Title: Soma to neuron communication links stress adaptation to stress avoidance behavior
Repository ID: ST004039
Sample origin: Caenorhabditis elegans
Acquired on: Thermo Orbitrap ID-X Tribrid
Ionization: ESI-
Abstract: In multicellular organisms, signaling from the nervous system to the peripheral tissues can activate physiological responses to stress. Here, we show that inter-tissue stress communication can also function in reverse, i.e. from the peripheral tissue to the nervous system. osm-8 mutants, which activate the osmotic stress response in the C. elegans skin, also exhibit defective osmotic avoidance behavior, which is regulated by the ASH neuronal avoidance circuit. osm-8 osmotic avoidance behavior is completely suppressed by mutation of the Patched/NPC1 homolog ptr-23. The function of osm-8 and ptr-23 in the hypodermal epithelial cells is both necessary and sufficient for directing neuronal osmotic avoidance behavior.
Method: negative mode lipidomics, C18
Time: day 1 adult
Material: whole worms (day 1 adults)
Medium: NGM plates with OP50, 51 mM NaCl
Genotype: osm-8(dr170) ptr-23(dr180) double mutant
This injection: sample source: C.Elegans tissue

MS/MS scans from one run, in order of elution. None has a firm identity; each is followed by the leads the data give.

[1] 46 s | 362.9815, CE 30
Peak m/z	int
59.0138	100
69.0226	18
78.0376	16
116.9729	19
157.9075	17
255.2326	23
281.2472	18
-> Likely salt cluster ion: C8H12O8ClNa4-. The spectrum may be mixed.

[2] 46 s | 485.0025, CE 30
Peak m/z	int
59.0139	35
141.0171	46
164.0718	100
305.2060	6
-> Likely salt cluster ion: C10H18O14PNa4-. The spectrum may be mixed.

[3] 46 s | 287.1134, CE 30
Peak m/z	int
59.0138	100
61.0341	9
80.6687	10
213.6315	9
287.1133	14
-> Composition C13H19O7-; not identified further. This scan alone may not settle the call. The spectrum may be mixed.
Peak formulas, by exact mass: 287.1133 C13H19O7- precursor; 59.0138 C2H3O2-

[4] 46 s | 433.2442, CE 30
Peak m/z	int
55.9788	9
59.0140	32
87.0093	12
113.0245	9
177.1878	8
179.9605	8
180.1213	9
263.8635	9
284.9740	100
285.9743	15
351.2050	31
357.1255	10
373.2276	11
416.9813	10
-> Best ion formula, uncertain: C21H37O9-. This ion alone may not settle the call. Much of the strong signal is not assigned to this ion. The spectrum may be mixed.

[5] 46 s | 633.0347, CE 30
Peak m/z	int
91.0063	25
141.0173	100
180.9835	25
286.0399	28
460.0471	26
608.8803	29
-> Likely salt cluster ion: C16H24O16Na7-. This scan alone may not settle the call.

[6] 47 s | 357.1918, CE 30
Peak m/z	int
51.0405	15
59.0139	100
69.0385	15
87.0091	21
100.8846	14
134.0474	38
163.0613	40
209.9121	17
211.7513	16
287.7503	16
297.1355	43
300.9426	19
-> Composition C18H29O7-; not identified further. This scan alone may not settle the call. The spectrum may be mixed.

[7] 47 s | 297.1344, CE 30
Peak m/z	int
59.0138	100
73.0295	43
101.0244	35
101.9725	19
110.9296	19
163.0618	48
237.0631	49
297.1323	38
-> Composition C15H21O6-; not identified further. This scan alone may not settle the call. The spectrum may be mixed.
Peak formulas, by exact mass: 297.1323 C15H21O6- precursor; 163.0618 C6H11O5-; 101.0244 C4H5O3-; 73.0295 C3H5O2-; 59.0138 C2H3O2-

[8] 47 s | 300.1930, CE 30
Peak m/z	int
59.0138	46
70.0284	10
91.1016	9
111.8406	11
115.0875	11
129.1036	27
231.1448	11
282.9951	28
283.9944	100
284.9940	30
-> Not annotated. The spectrum may be mixed.
